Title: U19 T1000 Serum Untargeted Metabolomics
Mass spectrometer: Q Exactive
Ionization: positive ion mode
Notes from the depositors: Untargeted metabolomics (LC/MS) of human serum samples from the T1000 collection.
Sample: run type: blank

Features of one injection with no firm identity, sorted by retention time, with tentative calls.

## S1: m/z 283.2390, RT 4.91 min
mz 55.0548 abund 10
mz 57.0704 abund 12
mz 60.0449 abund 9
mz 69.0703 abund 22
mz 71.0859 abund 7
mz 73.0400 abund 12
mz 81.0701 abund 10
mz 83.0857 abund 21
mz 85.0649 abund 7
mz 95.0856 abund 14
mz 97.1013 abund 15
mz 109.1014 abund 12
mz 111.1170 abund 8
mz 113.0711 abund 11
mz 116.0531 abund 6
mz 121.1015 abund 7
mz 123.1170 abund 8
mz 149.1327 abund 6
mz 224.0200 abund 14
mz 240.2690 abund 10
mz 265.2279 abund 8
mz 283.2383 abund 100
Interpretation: Precursor loses H2O to 265.2279. Ranked ion formulas (unconfirmed): C16H31N2O2+, score 0.85. Assuming C16H31N2O2+: assigned ions: 265.2279 C16H29N2O+, 149.1327 C11H17+, 123.1170 C9H15+, 121.1015 C9H13+, 113.0711 C5H9N2O+, 111.1170 C8H15+, 109.1014 C8H13+, 97.1013 C7H13+, 95.0856 C7H11+, 85.0649 C5H9O+, 83.0857 C6H11+, 81.0701 C6H9+, 73.0400 C2H5N2O+, 71.0859 C5H11+, 69.0703 C5H9+, 60.0449 C2H6NO+, 57.0704 C4H9+, 55.0548 C4H7+. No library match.

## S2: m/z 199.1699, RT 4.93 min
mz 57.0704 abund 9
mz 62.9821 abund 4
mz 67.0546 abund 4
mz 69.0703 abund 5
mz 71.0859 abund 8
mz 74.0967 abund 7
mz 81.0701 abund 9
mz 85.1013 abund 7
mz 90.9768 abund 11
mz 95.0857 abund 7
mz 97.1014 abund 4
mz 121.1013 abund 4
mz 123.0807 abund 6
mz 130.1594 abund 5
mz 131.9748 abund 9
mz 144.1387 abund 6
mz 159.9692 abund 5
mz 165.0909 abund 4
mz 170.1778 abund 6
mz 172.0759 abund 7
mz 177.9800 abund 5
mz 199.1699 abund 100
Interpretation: Ion formula C12H23O2+; adduct and structure open. May be an in-source fragment.

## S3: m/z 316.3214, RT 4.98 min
mz 55.0548 abund 2 [C4H7+]
mz 57.0704 abund 5 [C4H9+]
mz 69.0703 abund 6 [C5H9+]
mz 70.0655 abund 4
mz 71.0859 abund 3 [C5H11+]
mz 81.0701 abund 3 [C6H9+]
mz 83.0858 abund 6 [C6H11+]
mz 85.0650 abund 3 [C5H9O+]
mz 85.1014 abund 2 [C6H13+]
mz 88.0759 abund 12
mz 95.0857 abund 6 [C7H11+]
mz 101.0599 abund 2 [C5H9O2+]
mz 106.0865 abund 10
mz 109.1015 abund 11 [C8H13+]
mz 123.1171 abund 8 [C9H15+]
mz 149.1327 abund 2 [C11H17+]
mz 165.1640 abund 2 [C12H21+]
mz 255.2318 abund 2
mz 275.2098 abund 19
mz 276.2132 abund 3
mz 298.3111 abund 3 [C19H40NO+ (H2O lost)]
mz 316.3214 abund 100 [precursor]
Interpretation: Best ion formula, uncertain: C19H42NO2+.

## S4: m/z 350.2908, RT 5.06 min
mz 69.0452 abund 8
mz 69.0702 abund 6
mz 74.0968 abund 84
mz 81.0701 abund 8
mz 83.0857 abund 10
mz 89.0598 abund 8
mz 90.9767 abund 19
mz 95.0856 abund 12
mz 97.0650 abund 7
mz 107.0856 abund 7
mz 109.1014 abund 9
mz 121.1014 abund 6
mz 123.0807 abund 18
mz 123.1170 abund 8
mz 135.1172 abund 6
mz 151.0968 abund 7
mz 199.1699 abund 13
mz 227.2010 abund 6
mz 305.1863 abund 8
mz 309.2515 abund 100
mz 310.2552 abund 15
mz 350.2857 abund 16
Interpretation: Best ion formula, uncertain: C18H40NO5+. This spectrum alone may not be enough to confirm it.

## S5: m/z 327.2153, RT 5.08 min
mz 57.0704 abund 8 [C4H9+]
mz 69.0703 abund 9 [C5H9+]
mz 74.0968 abund 30
mz 81.0702 abund 10 [C6H9+]
mz 83.0858 abund 9 [C6H11+]
mz 93.0700 abund 5 [C7H9+]
mz 95.0857 abund 13 [C7H11+]
mz 97.1014 abund 10 [C7H13+]
mz 98.9843 abund 9
mz 107.0857 abund 5 [C8H11+]
mz 109.1015 abund 17 [C8H13+]
mz 121.1015 abund 8 [C9H13+]
mz 123.1173 abund 10 [C9H15+]
mz 135.1172 abund 8 [C10H15+]
mz 149.1327 abund 6 [C11H17+]
mz 151.1485 abund 5 [C11H19+]
mz 219.1748 abund 17 [C15H23O+]
mz 220.1784 abund 6
mz 281.1570 abund 8
mz 287.2101 abund 11
mz 293.2120 abund 7
mz 327.2147 abund 100 [precursor]
Interpretation: Best ion formula, uncertain: C16H32NaO5+. This ion alone may not settle the call.

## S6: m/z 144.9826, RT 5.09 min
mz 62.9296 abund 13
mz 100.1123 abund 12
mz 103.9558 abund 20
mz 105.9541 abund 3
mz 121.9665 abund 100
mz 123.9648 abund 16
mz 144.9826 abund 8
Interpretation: Likely inorganic or metal-containing ion.

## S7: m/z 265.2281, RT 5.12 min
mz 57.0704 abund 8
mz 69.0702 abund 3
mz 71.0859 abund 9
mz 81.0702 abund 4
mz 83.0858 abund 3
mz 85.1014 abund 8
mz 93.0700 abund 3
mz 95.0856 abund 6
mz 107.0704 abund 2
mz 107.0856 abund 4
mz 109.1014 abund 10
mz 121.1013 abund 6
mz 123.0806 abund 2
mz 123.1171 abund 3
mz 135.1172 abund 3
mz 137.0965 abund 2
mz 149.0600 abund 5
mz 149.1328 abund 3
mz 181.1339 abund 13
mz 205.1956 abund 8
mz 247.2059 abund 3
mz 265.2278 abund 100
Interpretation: Ranked ion formulas (unconfirmed): C16H29N2O+, score 0.52. The first would be C16H28N2O as [M+H]+. Assuming C16H29N2O+: assigned ions: 205.1956 C15H25+, 181.1339 C10H17N2O+, 149.1328 C11H17+, 137.0965 C9H13O+, 135.1172 C10H15+, 123.1171 C9H15+, 121.1013 C9H13+, 109.1014 C8H13+, 107.0856 C8H11+, 95.0856 C7H11+, 93.0700 C7H9+, 85.1014 C6H13+, 83.0858 C6H11+, 81.0702 C6H9+, 71.0859 C5H11+, 69.0702 C5H9+, 57.0704 C4H9+. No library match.

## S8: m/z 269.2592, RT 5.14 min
mz 55.0548 abund 7 [C4H7+]
mz 57.0704 abund 16 [C4H9+]
mz 61.0401 abund 12
mz 69.0703 abund 18 [C5H9+]
mz 73.0400 abund 69 [C2H5N2O+]
mz 81.0701 abund 12 [C6H9+]
mz 83.0857 abund 19 [C6H11+]
mz 95.0857 abund 16 [C7H11+]
mz 97.0650 abund 7 [C6H9O+]
mz 97.1013 abund 13 [C7H13+]
mz 109.1014 abund 13 [C8H13+]
mz 121.1015 abund 18 [C9H13+]
mz 123.1171 abund 18 [C9H15+]
mz 135.1172 abund 8 [C10H15+]
mz 137.0965 abund 13 [C9H13O+]
mz 151.1119 abund 10
mz 225.0733 abund 12
mz 226.2533 abund 11 [C15H32N+ (HNCO lost)]
mz 233.1904 abund 7
mz 251.2008 abund 26
mz 254.1126 abund 60
mz 269.2589 abund 100 [precursor]
Interpretation: Likely formula C16H32N2O ([M+H]+, ion C16H33N2O+). This scan alone may not settle the call.

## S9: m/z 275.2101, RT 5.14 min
mz 55.0548 abund 5 [C4H7+]
mz 57.0704 abund 5 [C4H9+]
mz 69.0703 abund 10 [C5H9+]
mz 71.0859 abund 7 [C5H11+]
mz 83.0858 abund 17 [C6H11+]
mz 85.1014 abund 4 [C6H13+]
mz 88.0759 abund 4 [C4H10NO+]
mz 89.0599 abund 7
mz 91.8924 abund 3
mz 95.0858 abund 10 [C7H11+]
mz 99.0807 abund 3 [C6H11O+]
mz 106.0865 abund 6
mz 109.1015 abund 4 [C8H13+]
mz 115.0758 abund 4
mz 121.1015 abund 4 [C9H13+]
mz 123.0808 abund 6
mz 137.0966 abund 3 [C9H13O+]
mz 157.0498 abund 10
mz 177.0909 abund 6
mz 177.1274 abund 6 [C12H17O+ (C3H11N2Na lost)]
mz 257.1898 abund 4
mz 275.2101 abund 100 [precursor]
Interpretation: Best ion formula, uncertain: C15H28N2NaO+. This ion alone may not settle the call.

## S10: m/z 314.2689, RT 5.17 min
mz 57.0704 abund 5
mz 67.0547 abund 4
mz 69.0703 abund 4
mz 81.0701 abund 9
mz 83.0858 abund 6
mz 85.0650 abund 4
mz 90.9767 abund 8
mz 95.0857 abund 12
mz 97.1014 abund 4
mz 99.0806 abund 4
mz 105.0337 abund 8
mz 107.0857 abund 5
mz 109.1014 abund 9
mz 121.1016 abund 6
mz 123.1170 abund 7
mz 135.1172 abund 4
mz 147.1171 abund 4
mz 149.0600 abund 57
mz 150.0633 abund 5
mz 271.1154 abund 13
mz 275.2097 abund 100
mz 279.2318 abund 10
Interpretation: Likely formula C18H32O3 ([M+NH4]+, ion C18H36NO3+). Much of the strong signal is not assigned to this ion.

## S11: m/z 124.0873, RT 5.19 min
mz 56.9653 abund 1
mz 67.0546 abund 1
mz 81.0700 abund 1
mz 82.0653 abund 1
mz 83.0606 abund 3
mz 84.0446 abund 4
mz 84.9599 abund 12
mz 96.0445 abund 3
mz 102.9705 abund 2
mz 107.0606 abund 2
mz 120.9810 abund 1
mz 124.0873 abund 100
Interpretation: Best ion formula, uncertain: C6H10N3+. May be an in-source fragment.

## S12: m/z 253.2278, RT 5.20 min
mz 57.0704 abund 1 [C4H9+]
mz 69.0702 abund 2 [C5H9+]
mz 73.0399 abund 3 [C2H5N2O+]
mz 81.0701 abund 1 [C6H9+]
mz 83.0857 abund 1 [C6H11+]
mz 84.0810 abund 5 [C5H10N+]
mz 95.0856 abund 4 [C7H11+]
mz 97.1013 abund 1 [C7H13+]
mz 109.1014 abund 3 [C8H13+]
mz 113.0711 abund 1 [C5H9N2O+]
mz 123.1171 abund 2 [C9H15+]
mz 126.1280 abund 1 [C8H16N+]
mz 127.0869 abund 6 [C6H11N2O+]
mz 140.1074 abund 7 [C8H14NO+]
mz 154.1592 abund 4 [C10H20N+ (C5H9NO lost)]
mz 155.1181 abund 2 [C8H15N2O+ (C7H14 lost)]
mz 169.1338 abund 18 [C9H17N2O+ (C6H12 lost)]
mz 170.1371 abund 2
mz 193.1956 abund 2 [C14H25+ (CH4N2O lost)]
mz 210.2220 abund 24 [C14H28N+ (HNCO lost)]
mz 211.2255 abund 4
mz 253.2277 abund 100 [precursor]
Interpretation: Best ion formula, uncertain: C15H29N2O+.

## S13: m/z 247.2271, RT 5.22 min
mz 55.0548 abund 4
mz 57.0704 abund 76 [C4H9+]
mz 58.0738 abund 7
mz 64.9779 abund 16
mz 69.0704 abund 5 [C5H9+]
mz 71.0859 abund 85 [C5H11+]
mz 81.0700 abund 5 [C6H9+]
mz 83.0859 abund 5 [C6H11+]
mz 85.1014 abund 75 [C6H13+]
mz 89.0598 abund 41
mz 90.9768 abund 16
mz 91.8909 abund 6
mz 95.0856 abund 7 [C7H11+]
mz 102.1158 abund 4
mz 107.0705 abund 41 [C4H11O3+]
mz 119.0858 abund 7
mz 124.0873 abund 100
mz 125.0907 abund 6
mz 127.1194 abund 4
mz 133.1016 abund 9
mz 135.1172 abund 4
mz 159.1173 abund 4
Interpretation: Ion formula C14H31O3+; adduct and structure open. Class: Organooxygen compounds.

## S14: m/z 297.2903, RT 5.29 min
mz 55.0548 abund 6 [C4H7+]
mz 57.0704 abund 10 [C4H9+]
mz 61.0401 abund 22
mz 67.0547 abund 4 [C5H7+]
mz 69.0703 abund 15 [C5H9+]
mz 71.0859 abund 7 [C5H11+]
mz 73.0400 abund 100 [C2H5N2O+]
mz 81.0701 abund 7 [C6H9+]
mz 83.0858 abund 24 [C6H11+]
mz 85.1014 abund 5 [C6H13+]
mz 95.0857 abund 8 [C7H11+]
mz 97.1014 abund 14 [C7H13+]
mz 98.9844 abund 7
mz 100.0759 abund 7 [C5H10NO+]
mz 109.1015 abund 7 [C8H13+]
mz 111.1171 abund 8 [C8H15+]
mz 119.0859 abund 5 [C9H11+]
mz 121.1015 abund 4
mz 123.1170 abund 4
mz 254.2845 abund 6 [C17H36N+ (HNCO lost)]
mz 281.2476 abund 5
mz 297.2904 abund 89 [precursor]
Interpretation: Tentatively [(Z)-heptadec-8-enyl]urea, CCCCCCCCC=CCCCCCCCNC(N)=O or a related isomer (C18H36N2O, [M+H]+).
Candidates for C18H36N2O [M+H]+, with the chance of each: [(Z)-heptadec-8-enyl]urea, CCCCCCCCC=CCCCCCCCNC(N)=O (0.55) | something else (0.45)

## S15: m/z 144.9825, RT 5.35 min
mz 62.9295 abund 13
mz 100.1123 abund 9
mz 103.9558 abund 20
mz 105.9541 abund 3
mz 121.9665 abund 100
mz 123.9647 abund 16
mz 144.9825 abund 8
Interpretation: Likely inorganic or metal-containing ion.
